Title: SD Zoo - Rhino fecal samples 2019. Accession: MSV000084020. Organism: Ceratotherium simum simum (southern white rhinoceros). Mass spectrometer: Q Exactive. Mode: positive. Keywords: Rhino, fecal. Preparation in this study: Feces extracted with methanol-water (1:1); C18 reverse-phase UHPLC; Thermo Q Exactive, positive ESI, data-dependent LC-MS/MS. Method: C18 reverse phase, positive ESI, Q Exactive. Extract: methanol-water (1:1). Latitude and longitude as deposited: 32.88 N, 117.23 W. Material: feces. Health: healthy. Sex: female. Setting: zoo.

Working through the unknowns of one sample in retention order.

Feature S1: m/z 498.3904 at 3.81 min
498.391,100% precursor
373.212,31%
114.091,28% C6H12NO+
86.097,16% C5H12N+
199.180,16% C11H23N2O+
72.081,13% C4H10N+
140.143,9% C9H18N+
300.126,8%
378.242,7%
246.301,7%
83.921,7%
85.884,6%
53.940,5%
Annotation: Tentative composition C27H52N3O5+. A better scan would help confirm this. Estimated probability 0.69.

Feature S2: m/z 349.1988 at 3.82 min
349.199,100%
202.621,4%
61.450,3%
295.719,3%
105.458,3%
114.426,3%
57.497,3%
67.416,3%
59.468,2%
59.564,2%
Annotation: Composition C18H30NaO5+; not identified further. This ion alone may not settle the call.

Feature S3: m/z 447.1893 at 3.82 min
447.189,100% precursor
160.097,59% C7H14NO3+
230.176,34%
142.086,19% C7H12NO2+
136.062,17%
212.165,11% C12H22NO2+
332.208,10%
231.179,9%
161.101,9%
100.076,8% C5H10NO+
101.060,7% C5H9O2+
118.086,7% C5H12NO2+
95.086,6% C7H11+
240.152,5%
227.111,5%
60.045,5% C2H6NO+
Annotation: Tentative composition C24H28N2NaO5+. A better scan would help confirm this. Estimated probability 0.80.

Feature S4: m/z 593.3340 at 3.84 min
344.174,100% C19H24N2O4+•
343.166,28% C19H23N2O4+
345.180,21%
593.335,14% precursor
285.159,12% C17H21N2O2+
468.256,8%
502.683,8%
301.106,7%
83.888,6%
Annotation: Likely formula C33H44N4O6 ([M+H]+, ion C33H45N4O6+). Class: Tetrapyrroles and derivatives. Estimated probability 0.73.
Possible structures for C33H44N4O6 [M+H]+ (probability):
CCC1=C(C)C(Cc2[nH]c(C=C3N=C(CC4NC(=O)C(C)C4CC)C(C)=C3CCC(=O)O)c(CCC(=O)O)c2C)NC1=O (in silico): 0.16
something else: 0.84

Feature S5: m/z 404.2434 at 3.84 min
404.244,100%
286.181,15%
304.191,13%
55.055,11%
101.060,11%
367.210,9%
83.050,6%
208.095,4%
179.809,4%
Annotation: Small ions: 101.060 C5H9O2+, 83.050 C5H7O+.

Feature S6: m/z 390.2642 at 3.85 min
390.266,100% precursor
232.133,17% C14H18NO2+
104.071,14% C4H10NO2+
247.157,5% C15H21NO2+•
87.044,5% C4H7O2+
276.182,4%
55.055,4% C4H7+
266.281,4%
233.742,4%
125.841,3%
85.067,3%
72.921,3%
Annotation: Tentative composition C23H36NO4+. Estimated probability 0.74.
Possible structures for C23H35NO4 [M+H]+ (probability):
CC12CCC3C(CC(=O)C4CC(OC(=O)CCCN)CCC43C)C1CCC2=O: 0.20
CC(N)CC(=O)OC1CCC2(C)C(C1)C(=O)CC1C3CCC(=O)C3(C)CCC12: 0.04
something else: 0.76

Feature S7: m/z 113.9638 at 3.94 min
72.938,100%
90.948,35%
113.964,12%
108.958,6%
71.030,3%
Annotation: Likely iron adduct ion: FeC2H4NO+. Estimated probability 0.97.

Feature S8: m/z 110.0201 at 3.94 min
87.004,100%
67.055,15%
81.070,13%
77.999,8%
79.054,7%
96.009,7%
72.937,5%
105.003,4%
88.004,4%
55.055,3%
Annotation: Unknown.

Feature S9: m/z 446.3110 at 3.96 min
118.086,100% C5H12NO2+
136.062,16%
160.097,14% C7H14NO3+
446.311,10% precursor
230.176,5% C12H24NO3+
119.090,4%
260.184,3%
Annotation: Tentative composition C23H44NO7+. This ion alone may not settle the call. Estimated probability 0.68.

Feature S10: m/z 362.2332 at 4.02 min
362.233,100% precursor
344.223,71% C21H30NO3+ (H2O lost)
230.154,11% C15H20NO+
144.961,6%
212.933,6%
349.736,6%
106.117,6%
51.048,4%
Annotation: Tentative composition C21H32NO4+. Estimated probability 0.69.

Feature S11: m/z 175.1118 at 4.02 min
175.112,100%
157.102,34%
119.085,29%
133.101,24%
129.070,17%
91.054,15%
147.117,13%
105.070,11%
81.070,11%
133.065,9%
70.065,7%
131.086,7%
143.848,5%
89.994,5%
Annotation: Mass differences fit H2O to 157.102, CO to 147.117, C2H2O to 133.101, C2H6O to 129.070. Small ions: 157.102 C12H13+, 147.117 C11H15+, 133.101 C10H13+, 131.086 C10H11+, 129.070 C10H9+, 119.085 C9H11+, 105.070 C8H9+, 91.054 C7H7+, 81.070 C6H9+. Commonly read as 91.054 (benzyl or tropylium), though other structures fit.

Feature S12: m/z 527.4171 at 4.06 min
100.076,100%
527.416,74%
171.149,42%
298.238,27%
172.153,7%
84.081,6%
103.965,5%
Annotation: Formula candidates: C28H55N4O5+, score 0.54. If right, neutral C28H54N4O5, [M+H]+. Assuming C28H55N4O5+: fragments: 298.238 C17H32NO3+, 171.149 C9H19N2O+, 100.076 C5H10NO+, 84.081 C5H10N+.

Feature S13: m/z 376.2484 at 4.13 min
376.249,100% precursor
272.201,24% C18H26NO+
290.211,14% C18H28NO2+ (C4H6O2 lost)
87.044,8% C4H7O2+
273.204,2%
286.073,1%
221.023,1%
143.899,1%
71.985,1%
Annotation: Tentative composition C22H34NO4+. Estimated probability 0.70.

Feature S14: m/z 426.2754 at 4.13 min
426.275,100% precursor
301.191,94% C18H25N2O2+
122.096,17% C8H12N+
83.086,13% C6H11+
126.091,12% C7H12NO+
302.195,9%
272.152,7%
300.184,6%
55.055,6% C4H7+
134.096,4%
303.170,3%
150.091,3%
180.102,3%
Annotation: Tentative composition C25H36N3O3+. Estimated probability 0.69.

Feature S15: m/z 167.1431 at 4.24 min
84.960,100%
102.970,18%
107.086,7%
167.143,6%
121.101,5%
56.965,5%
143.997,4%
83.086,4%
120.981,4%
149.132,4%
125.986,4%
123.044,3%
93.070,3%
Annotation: Composition C11H19O+; not identified further. Some main peaks are unassigned, so the spectrum may be mixed.
